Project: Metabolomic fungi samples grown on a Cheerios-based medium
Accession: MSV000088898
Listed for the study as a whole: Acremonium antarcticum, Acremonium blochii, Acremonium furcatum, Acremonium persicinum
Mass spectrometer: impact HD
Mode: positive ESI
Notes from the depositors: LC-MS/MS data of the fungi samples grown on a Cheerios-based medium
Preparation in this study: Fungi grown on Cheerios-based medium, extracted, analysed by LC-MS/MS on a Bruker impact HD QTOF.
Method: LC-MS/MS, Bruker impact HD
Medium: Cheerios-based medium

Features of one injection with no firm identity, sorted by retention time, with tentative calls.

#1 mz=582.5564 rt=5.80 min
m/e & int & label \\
123.0430 & 3 &  \\
127.1115 & 3 & C8H15O+ \\
137.0557 & 3 &  \\
181.0835 & 3 &  \\
184.1691 & 75 & C11H22NO+ \\
185.1734 & 10 &  \\
295.1192 & 3 &  \\
295.1508 & 2 &  \\
313.1597 & 3 &  \\
382.3654 & 5 & C24H48NO2+ \\
383.3723 & 3 &  \\
456.4467 & 3 &  \\
564.5453 & 3 & C35H70N3O2+ (loss of H2O) \\
565.5327 & 4 &  \\
582.5571 & 100 & C35H72N3O3+ precursor \\
ID: Tentative composition C35H72N3O3+. A better scan would help confirm this. (p = 0.72)

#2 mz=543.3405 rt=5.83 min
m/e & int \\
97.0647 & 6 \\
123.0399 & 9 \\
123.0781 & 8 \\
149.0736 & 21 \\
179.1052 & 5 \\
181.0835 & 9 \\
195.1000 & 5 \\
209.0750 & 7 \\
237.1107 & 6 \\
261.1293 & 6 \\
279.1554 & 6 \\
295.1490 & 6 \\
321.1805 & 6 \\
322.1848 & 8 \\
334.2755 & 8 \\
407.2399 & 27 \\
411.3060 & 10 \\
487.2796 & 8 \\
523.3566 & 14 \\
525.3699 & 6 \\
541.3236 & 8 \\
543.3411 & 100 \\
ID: Small ions: 97.0647 C6H9O+.

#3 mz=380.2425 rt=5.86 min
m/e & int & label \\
107.0482 & 31 & C7H7O+ \\
109.0992 & 12 &  \\
121.1027 & 14 &  \\
123.0792 & 27 &  \\
123.1168 & 21 & C9H15+ \\
131.0869 & 14 &  \\
135.0794 & 16 & C9H11O+ \\
136.0741 & 48 & C8H10NO+ \\
148.1113 & 15 & C10H14N+ \\
149.0953 & 100 & C10H13O+ \\
151.1104 & 20 & C10H15O+ \\
176.1062 & 41 & C11H14NO+ \\
178.1212 & 27 & C11H16NO+ \\
179.0676 & 18 &  \\
202.0870 & 17 &  \\
204.1009 & 37 & C12H14NO2+ \\
205.1030 & 14 &  \\
206.0820 & 59 &  \\
222.1103 & 32 & C12H16NO3+ \\
248.0914 & 17 &  \\
250.1068 & 38 & C13H16NO4+ \\
378.3137 & 14 &  \\
ID: Likely formula C21H33NO5 ([M+H]+, ion C21H34NO5+). (p = 0.79)

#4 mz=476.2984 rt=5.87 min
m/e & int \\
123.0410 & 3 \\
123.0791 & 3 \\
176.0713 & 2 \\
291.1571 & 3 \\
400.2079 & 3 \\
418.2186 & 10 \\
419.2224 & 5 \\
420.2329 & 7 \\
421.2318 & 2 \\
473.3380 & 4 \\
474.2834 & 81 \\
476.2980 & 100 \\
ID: Tentative composition C25H43NNaO6+. A better scan would help confirm this.

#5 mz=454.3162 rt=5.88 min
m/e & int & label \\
109.0996 & 12 &  \\
121.0627 & 13 &  \\
123.0416 & 14 &  \\
149.0958 & 26 & C10H13O+ \\
176.1061 & 34 & C11H14NO+ \\
177.0923 & 16 &  \\
178.1221 & 14 & C11H16NO+ \\
179.0697 & 31 & C10H11O3+ \\
192.1027 & 10 &  \\
202.0841 & 29 &  \\
204.1010 & 10 & C12H14NO2+ \\
206.0812 & 100 & C11H12NO3+ \\
207.0847 & 16 &  \\
209.0756 & 13 &  \\
220.0953 & 31 & C12H14NO3+ \\
222.1120 & 15 & C12H16NO3+ \\
224.0909 & 13 & C11H14NO4+ \\
230.0786 & 16 & C10H14O6+• \\
237.1142 & 10 &  \\
248.0918 & 60 & C13H14NO4+ \\
250.1062 & 37 &  \\
267.1190 & 15 &  \\
ID: Tentative composition C25H44NO6+. This ion alone may not settle the call. (p = 0.73)

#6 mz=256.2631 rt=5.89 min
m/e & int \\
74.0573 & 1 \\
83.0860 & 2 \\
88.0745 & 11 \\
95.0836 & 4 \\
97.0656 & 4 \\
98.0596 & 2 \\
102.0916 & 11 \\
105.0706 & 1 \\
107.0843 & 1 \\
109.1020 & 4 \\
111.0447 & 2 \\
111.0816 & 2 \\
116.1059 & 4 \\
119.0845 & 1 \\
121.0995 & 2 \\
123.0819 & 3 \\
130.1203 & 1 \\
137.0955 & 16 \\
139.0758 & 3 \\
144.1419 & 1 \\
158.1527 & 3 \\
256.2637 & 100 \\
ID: The ion is C16H34NO+.

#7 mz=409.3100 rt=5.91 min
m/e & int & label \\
109.1001 & 5 & C8H13+ \\
155.0845 & 5 & C12H11+ \\
157.1003 & 7 & C12H13+ \\
171.1169 & 5 & C13H15+ \\
173.0964 & 6 &  \\
175.1111 & 6 & C12H15O+ \\
195.1171 & 9 &  \\
197.1318 & 7 & C15H17+ \\
211.1482 & 14 & C16H19+ \\
213.1277 & 12 &  \\
223.1479 & 4 & C17H19+ \\
224.1560 & 6 &  \\
225.1644 & 5 &  \\
241.1588 & 8 & C17H21O+ \\
249.1640 & 4 &  \\
253.1590 & 20 &  \\
267.1737 & 21 & C19H23O+ \\
268.1817 & 100 & C19H24O+• \\
269.1881 & 32 & C19H25O+ \\
295.2048 & 4 & C21H27O+ \\
351.2693 & 6 &  \\
409.3107 & 59 & C28H41O2+ precursor \\
ID: Tentative composition C28H41O2+. (p = 0.82)

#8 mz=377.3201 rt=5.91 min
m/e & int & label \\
69.0705 & 10 & C5H9+ \\
81.0695 & 22 & C6H9+ \\
93.0690 & 9 & C7H9+ \\
95.0844 & 10 & C7H11+ \\
109.1001 & 12 & C8H13+ \\
121.1003 & 13 & C9H13+ \\
155.0853 & 17 & C12H11+ \\
157.1010 & 100 & C12H13+ \\
158.1037 & 16 &  \\
159.1171 & 47 &  \\
171.1158 & 12 & C13H15+ \\
183.1170 & 25 & C14H15+ \\
197.1323 & 21 & C15H17+ \\
199.1470 & 16 & C15H19+ \\
209.1314 & 12 & C16H17+ \\
211.1467 & 17 & C16H19+ \\
225.1648 & 10 &  \\
237.1629 & 23 & C18H21+ \\
251.1774 & 26 & C19H23+ \\
252.1865 & 40 & C19H24+• \\
253.1947 & 20 & C19H25+ \\
377.3208 & 65 & C28H41+ precursor \\
ID: Tentative composition C28H41+. (p = 0.75)

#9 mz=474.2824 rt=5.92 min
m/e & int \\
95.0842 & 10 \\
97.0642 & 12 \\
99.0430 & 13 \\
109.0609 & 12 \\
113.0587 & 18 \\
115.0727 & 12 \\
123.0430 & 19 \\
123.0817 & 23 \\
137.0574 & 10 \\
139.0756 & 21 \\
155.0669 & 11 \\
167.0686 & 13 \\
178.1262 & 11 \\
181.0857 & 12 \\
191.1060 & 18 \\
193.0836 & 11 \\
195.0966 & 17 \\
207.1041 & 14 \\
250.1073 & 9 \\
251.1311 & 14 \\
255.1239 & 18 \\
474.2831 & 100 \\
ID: Tentative composition C27H40NO6+. A better scan would help confirm this.

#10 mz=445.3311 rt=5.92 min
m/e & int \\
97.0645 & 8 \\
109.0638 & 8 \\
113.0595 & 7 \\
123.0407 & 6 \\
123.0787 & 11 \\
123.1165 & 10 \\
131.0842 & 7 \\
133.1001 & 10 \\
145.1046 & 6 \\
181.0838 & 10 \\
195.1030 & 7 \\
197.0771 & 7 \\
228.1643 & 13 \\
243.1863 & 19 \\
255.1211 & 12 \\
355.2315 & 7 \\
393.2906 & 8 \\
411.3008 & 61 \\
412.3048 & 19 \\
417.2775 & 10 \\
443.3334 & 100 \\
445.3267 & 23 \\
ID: Tentative composition C28H45O4+. Much of the strong signal is not assigned to this ion.

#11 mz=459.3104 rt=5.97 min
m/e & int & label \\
83.0853 & 10 & C6H11+ \\
93.0694 & 12 & C7H9+ \\
95.0852 & 8 & C7H11+ \\
107.0849 & 21 & C8H11+ \\
121.1003 & 13 & C9H13+ \\
125.1313 & 10 & C9H17+ \\
135.1159 & 12 & C10H15+ \\
145.1004 & 8 & C11H13+ \\
147.1158 & 16 & C11H15+ \\
149.1317 & 100 & C11H17+ \\
150.1351 & 12 &  \\
163.1480 & 13 & C12H19+ \\
173.0951 & 10 & C12H13O+ \\
191.1063 & 40 & C12H15O2+ \\
199.1463 & 11 & C15H19+ \\
207.1009 & 9 & C12H15O3+ \\
219.2096 & 30 & C16H27+ \\
231.1376 & 11 & C15H19O2+ \\
245.1537 & 26 & C16H21O2+ \\
315.2324 & 93 &  \\
316.2359 & 21 &  \\
457.3501 & 10 &  \\
ID: Likely formula C28H42O5 ([M+H]+, ion C28H43O5+). (p = 0.83).
Candidates for C28H42O5 [M+H]+, with the chance of each: 19% Chaxine B, CC(C)C(C)C=CC(C)C1CCC2C(=CC(=O)OC3(C)CCC(O)CC3=O)C(=O)CCC21C | 81% something else

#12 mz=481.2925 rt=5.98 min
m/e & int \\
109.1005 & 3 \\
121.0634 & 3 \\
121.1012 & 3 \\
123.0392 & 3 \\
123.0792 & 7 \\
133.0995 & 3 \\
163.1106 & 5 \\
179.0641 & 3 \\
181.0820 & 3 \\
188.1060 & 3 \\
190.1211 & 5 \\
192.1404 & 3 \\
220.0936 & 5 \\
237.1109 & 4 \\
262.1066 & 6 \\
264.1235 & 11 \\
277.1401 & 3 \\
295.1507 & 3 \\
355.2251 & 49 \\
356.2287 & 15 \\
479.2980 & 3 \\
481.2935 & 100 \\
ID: Small ions: 121.1012 C9H13+, 109.1005 C8H13+.

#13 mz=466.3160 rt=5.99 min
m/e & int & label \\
107.0481 & 17 & C7H7O+ \\
121.0626 & 8 &  \\
121.1019 & 7 &  \\
150.0901 & 22 & C9H12NO+ \\
162.1292 & 6 &  \\
163.1115 & 38 & C11H15O+ \\
164.1140 & 5 &  \\
165.1267 & 16 & C11H17O+ \\
168.1022 & 7 &  \\
188.1055 & 8 & C12H14NO+ \\
190.1224 & 51 & C12H16NO+ \\
192.1381 & 27 & C12H18NO+ \\
193.0844 & 7 & C11H13O3+ \\
208.1319 & 5 & C12H18NO2+ \\
216.1016 & 7 & C13H14NO2+ \\
218.1157 & 23 & C13H16NO2+ \\
220.0963 & 18 & C12H14NO3+ \\
223.0934 & 7 &  \\
236.1279 & 31 & C13H18NO3+ \\
262.1072 & 20 &  \\
264.1226 & 100 & C14H18NO4+ \\
265.1311 & 10 &  \\
ID: Tentative composition C26H44NO6+. This ion alone may not settle the call. (p = 0.76)

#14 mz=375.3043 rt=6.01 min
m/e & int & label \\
97.0655 & 15 &  \\
109.1007 & 16 & C8H13+ \\
142.0768 & 16 & C11H10+• \\
155.0858 & 26 & C12H11+ \\
157.1001 & 73 & C12H13+ \\
181.0997 & 16 & C14H13+ \\
183.1168 & 15 & C14H15+ \\
194.1071 & 15 & C15H14+• \\
195.1156 & 39 & C15H15+ \\
197.1321 & 24 & C15H17+ \\
207.1160 & 22 & C16H15+ \\
208.1217 & 19 &  \\
209.1318 & 41 & C16H17+ \\
211.1473 & 21 & C16H19+ \\
221.1311 & 34 & C17H17+ \\
223.1471 & 38 & C17H19+ \\
235.1483 & 74 & C18H19+ \\
236.1549 & 14 & C18H20+• \\
249.1629 & 100 & C19H21+ \\
250.1703 & 99 & C19H22+• \\
251.1780 & 75 & C19H23+ \\
375.3053 & 91 & C28H39+ precursor \\
ID: Tentative composition C28H39+. (p = 0.78)

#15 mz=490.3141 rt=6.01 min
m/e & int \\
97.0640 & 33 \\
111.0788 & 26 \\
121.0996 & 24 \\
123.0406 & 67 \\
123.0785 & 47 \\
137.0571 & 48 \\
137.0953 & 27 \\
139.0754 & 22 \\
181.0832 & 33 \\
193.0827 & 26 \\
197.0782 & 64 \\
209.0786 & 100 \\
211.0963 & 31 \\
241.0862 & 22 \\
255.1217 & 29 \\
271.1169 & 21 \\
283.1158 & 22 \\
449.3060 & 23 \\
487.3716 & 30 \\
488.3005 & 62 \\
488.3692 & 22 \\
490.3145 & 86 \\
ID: Small ions: 139.0754 C8H11O2+.

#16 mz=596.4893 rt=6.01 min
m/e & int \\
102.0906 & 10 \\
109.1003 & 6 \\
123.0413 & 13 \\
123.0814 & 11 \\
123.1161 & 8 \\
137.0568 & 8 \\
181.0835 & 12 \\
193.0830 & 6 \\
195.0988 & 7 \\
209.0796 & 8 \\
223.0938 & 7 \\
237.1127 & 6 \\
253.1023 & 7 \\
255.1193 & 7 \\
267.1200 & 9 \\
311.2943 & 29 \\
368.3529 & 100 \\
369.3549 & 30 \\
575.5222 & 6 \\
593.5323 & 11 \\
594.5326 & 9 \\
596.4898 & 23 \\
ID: Tentative composition C35H66NO6+. A better scan would help confirm this.

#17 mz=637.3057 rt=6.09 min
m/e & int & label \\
147.1159 & 9 & C11H15+ \\
239.0474 & 5 &  \\
295.1089 & 3 &  \\
337.0236 & 33 &  \\
338.0280 & 3 &  \\
393.0858 & 45 & C15H23O8P2+ \\
394.0899 & 7 &  \\
469.1163 & 8 & C21H27O8P2+ \\
525.1810 & 40 &  \\
526.1845 & 12 &  \\
581.2430 & 100 & C29H43O8P2+ (loss of C4H8) \\
582.2461 & 36 &  \\
583.2487 & 6 &  \\
637.3054 & 26 & C33H51O8P2+ precursor \\
ID: Tentative composition C33H51O8P2+. (p = 0.58).
Candidates for C33H50O8P2 [M+H]+, with the chance of each: 47% CC(C)(C)c1ccc(OP2(=O)OCC3(CO2)COP(=O)(Oc2ccc(C(C)(C)C)cc2C(C)(C)C)OC3)c(C(C)(C)C)c1 | 53% something else

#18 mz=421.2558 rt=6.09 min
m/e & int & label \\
83.0850 & 5 & C6H11+ \\
95.0852 & 6 & C7H11+ \\
97.0630 & 8 &  \\
107.0472 & 7 & C5H8NaO+ \\
109.1011 & 5 & C8H13+ \\
123.0410 & 6 &  \\
123.0811 & 8 &  \\
125.0593 & 22 & C7H9O2+ \\
135.0437 & 15 & C8H7O2+ \\
137.0559 & 5 &  \\
153.0535 & 84 & C8H9O3+ \\
154.0578 & 8 &  \\
165.0894 & 6 & C10H13O2+ \\
171.0653 & 47 & C8H11O4+ \\
172.0689 & 11 &  \\
193.0835 & 5 & C9H14NaO3+ \\
227.1265 & 8 & C12H19O4+ \\
309.1313 & 12 &  \\
361.2330 & 22 & C20H34NaO4+ (loss of C2H4O2) \\
362.2342 & 6 &  \\
419.3142 & 6 &  \\
421.2556 & 100 & C22H38NaO6+ precursor \\
ID: Tentative composition C22H38NaO6+. (p = 0.66)

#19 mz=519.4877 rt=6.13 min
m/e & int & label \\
81.0700 & 11 & C6H9+ \\
95.0835 & 6 &  \\
109.1008 & 10 & C8H13+ \\
123.0413 & 20 &  \\
123.0812 & 8 &  \\
123.1170 & 86 & C9H15+ \\
124.1167 & 9 &  \\
139.0736 & 7 &  \\
149.1311 & 6 & C11H17+ \\
179.1053 & 6 & C11H15O2+ \\
197.0788 & 11 &  \\
237.1155 & 7 &  \\
255.1213 & 7 &  \\
291.1551 & 6 &  \\
380.3502 & 16 & C24H46NO2+ \\
444.3831 & 10 &  \\
446.3987 & 98 & C29H52NO2+ (loss of C4H11N) \\
447.4009 & 20 &  \\
517.2686 & 6 &  \\
517.3818 & 39 &  \\
517.4744 & 8 &  \\
519.4880 & 100 & C33H63N2O2+ precursor \\
ID: Likely formula C33H62N2O2 ([M+H]+, ion C33H63N2O2+). A better scan would help confirm this. (p = 0.74).
Candidates for C33H62N2O2 [M+H]+, with the chance of each: 13% CCCCCCCCCCCCCCCCCCCCC1CC(=O)N(C2CC(C)(C)NC(C)(C)C2)C1=O (in silico) | 87% something else

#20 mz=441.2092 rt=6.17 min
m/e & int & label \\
95.0856 & 46 & C7H11+ \\
109.0999 & 100 & C8H13+ \\
121.0630 & 48 &  \\
121.1007 & 49 & C9H13+ \\
123.0415 & 96 &  \\
123.0789 & 72 &  \\
123.1168 & 85 & C9H15+ \\
135.1158 & 43 & C10H15+ \\
137.0567 & 64 &  \\
137.0941 & 51 &  \\
137.1328 & 55 & C10H17+ \\
151.1468 & 57 & C11H19+ \\
179.1041 & 62 & C9H16NaO2+ \\
181.0824 & 56 & C8H14NaO3+ \\
193.0853 & 76 & C11H13O3+ \\
209.0795 & 43 & C11H13O4+ \\
223.0918 & 50 &  \\
237.1120 & 48 & C13H17O4+ \\
251.1218 & 48 &  \\
255.1206 & 74 & C13H19O5+ \\
267.1216 & 57 & C14H19O5+ \\
303.2342 & 51 &  \\
ID: Likely formula C20H34O9 ([M+Na]+, ion C20H34NaO9+). A better scan would help confirm this. (p = 0.80)

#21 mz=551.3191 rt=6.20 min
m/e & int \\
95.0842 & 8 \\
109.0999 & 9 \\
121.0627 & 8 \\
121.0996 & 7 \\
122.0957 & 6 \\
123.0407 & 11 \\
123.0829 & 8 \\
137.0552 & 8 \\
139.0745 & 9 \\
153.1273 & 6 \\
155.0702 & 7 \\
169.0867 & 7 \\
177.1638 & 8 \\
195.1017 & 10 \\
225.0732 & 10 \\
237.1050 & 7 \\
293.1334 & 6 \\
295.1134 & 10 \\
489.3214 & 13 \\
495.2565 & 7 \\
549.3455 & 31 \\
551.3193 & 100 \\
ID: Losses from the precursor: C4H8 to 495.2565. Small ions: 155.0702 C8H11O3+, 153.1273 C10H17O+, 122.0957 C8H12N+, 109.0999 C8H13+.

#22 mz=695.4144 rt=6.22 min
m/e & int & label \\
121.1009 & 42 & C9H13+ \\
123.0416 & 100 &  \\
123.0793 & 60 &  \\
133.1006 & 45 & C10H13+ \\
135.1161 & 44 & C10H15+ \\
177.1624 & 96 & C13H21+ \\
181.0828 & 47 &  \\
195.0974 & 47 &  \\
195.1743 & 57 & C13H23O+ \\
197.0771 & 44 &  \\
209.0779 & 66 &  \\
223.1701 & 44 &  \\
237.1106 & 48 & C13H17O4+ \\
243.1009 & 45 & C15H15O3+ \\
253.1025 & 41 &  \\
267.1217 & 61 & C14H19O5+ \\
293.1299 & 58 & C23H17+ \\
295.1517 & 46 & C16H23O5+ \\
334.1660 & 42 &  \\
339.1405 & 52 & C17H23O7+ \\
341.1569 & 54 & C17H25O7+ \\
693.3848 & 56 &  \\
ID: The ion is C41H59O9+. A better scan would help confirm this. (p = 0.90)
